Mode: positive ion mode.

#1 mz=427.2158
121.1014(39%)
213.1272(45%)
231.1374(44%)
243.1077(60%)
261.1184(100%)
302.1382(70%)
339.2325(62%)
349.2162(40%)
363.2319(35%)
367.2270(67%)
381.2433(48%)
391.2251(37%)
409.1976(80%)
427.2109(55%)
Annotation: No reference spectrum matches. No formula scored well. By mass alone: 121.1014 C9H13+. Retention 4.4 min.

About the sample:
Sample origin: Gorilla gorilla
MS platform: Q Exactive
Material: feces
Extract: 50% methanol
Method: LC-MS/MS, Q Exactive, DDA
Dataset: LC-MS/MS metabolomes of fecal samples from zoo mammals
